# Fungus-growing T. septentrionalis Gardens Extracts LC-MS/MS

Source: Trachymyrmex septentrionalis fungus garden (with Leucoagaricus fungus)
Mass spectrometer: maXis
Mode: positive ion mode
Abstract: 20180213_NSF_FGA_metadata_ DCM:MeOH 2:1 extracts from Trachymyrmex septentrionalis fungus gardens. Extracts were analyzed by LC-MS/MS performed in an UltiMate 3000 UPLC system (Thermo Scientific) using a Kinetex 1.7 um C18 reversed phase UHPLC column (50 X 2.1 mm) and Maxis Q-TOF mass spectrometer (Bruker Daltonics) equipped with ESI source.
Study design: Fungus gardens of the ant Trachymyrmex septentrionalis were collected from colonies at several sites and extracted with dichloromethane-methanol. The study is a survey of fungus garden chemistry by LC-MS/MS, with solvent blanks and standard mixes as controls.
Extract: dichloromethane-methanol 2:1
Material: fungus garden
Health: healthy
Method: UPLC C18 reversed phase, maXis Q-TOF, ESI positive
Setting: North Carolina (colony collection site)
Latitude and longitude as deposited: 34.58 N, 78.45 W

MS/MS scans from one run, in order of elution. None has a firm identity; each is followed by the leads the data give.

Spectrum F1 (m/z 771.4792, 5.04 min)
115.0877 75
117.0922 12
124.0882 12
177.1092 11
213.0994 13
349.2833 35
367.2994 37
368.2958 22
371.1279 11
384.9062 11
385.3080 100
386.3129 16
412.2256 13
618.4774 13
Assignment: Fragments with one fitting formula: 117.0922 C6H13O2+, 115.0877 C5H11N2O+.

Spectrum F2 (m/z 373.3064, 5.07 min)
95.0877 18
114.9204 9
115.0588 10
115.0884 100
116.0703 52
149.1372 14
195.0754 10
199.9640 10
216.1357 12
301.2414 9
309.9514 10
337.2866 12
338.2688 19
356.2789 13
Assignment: Tentative composition C20H41N2O4+. Much of the strong signal is not assigned to this ion.

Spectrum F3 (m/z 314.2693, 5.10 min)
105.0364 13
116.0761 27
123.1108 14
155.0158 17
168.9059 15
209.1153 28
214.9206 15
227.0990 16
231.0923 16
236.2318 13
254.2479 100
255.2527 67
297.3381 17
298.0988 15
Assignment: Composition C18H36NO3+; not identified further. Much of the strong signal is not assigned to this ion.

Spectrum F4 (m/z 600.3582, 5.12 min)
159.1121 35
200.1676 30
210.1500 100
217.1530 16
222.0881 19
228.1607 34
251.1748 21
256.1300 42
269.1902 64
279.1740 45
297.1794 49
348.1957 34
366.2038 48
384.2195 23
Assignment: [M+H]+ of C28H49N5O9; a weak lead is Stephensiolide A, CCCCCCCC(=O)NC1C(=O)NC(CO)C(=O)NC(CO)C(=O)NC(C(C)C)C(=O)NC(C(C)C)C(=O)OC1C or something close to it. Likely class: Peptidomimetics.
Peak formulas, by exact mass: 366.2038 C18H28N3O5+; 348.1957 C20H28O5+•; 279.1740 C20H23O+; 269.1902 C19H25O+; 256.1300 C11H18N3O4+; 251.1748 C14H23N2O2+; 228.1607 C12H22NO3+; 222.0881 C10H12N3O3+; 210.1500 C12H20NO2+; 159.1121 C7H15N2O2+
Possible structures for C28H49N5O9 [M+H]+ (probability): 66% Stephensiolide A, CCCCCCCC(=O)NC1C(=O)NC(CO)C(=O)NC(CO)C(=O)NC(C(C)C)C(=O)NC(C(C)C)C(=O)OC1C; 34% not listed

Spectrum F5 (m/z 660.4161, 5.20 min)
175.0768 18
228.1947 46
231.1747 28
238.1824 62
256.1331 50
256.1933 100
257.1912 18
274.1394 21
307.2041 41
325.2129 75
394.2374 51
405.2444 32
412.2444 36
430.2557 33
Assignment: Tentative composition C31H58N5O10+.
Peak formulas, by exact mass: 430.2557 C20H36N3O7+; 412.2444 C20H34N3O6+; 394.2374 C22H34O6+•; 325.2129 C17H29N2O4+; 274.1394 C11H20N3O5+; 257.1912 C18H25O+; 256.1933 C17H24N2+•; 256.1331 C16H18NO2+; 231.1747 C16H23O+; 175.0768 C11H11O2+

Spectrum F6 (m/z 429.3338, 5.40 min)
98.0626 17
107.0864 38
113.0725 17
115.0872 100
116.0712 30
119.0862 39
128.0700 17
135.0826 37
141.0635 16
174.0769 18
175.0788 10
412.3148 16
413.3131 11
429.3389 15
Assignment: Fragments with one fitting formula: 119.0862 C9H11+, 116.0712 C5H10NO2+, 115.0872 C5H11N2O+, 107.0864 C8H11+. Candidate ion formulas, none certain: C23H45N2O5+ (60% of fragment height).

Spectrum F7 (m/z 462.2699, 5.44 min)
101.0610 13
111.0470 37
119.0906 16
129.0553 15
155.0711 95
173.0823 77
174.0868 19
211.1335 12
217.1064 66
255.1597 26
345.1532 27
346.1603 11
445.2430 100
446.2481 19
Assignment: Tentative composition C22H40NO9+.
Peak formulas, by exact mass: 445.2430 C22H37O9+ (loss of NH3); 346.1603 C16H26O8+•; 345.1532 C16H25O8+ (loss of C6H15NO); 255.1597 C14H23O4+; 217.1064 C10H17O5+; 211.1335 C12H19O3+; 173.0823 C8H13O4+; 155.0711 C8H11O3+; 129.0553 C6H9O3+; 101.0610 C5H9O2+

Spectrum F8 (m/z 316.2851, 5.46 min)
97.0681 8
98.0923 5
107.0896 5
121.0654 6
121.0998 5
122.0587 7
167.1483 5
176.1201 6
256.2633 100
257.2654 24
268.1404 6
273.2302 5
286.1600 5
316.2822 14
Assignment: Tentative composition C18H38NO3+.
Peak formulas, by exact mass: 316.2822 C18H38NO3+ (precursor); 256.2633 C16H34NO+ (loss of C2H4O2); 121.0654 C8H9O+ (loss of C10H29NO2)
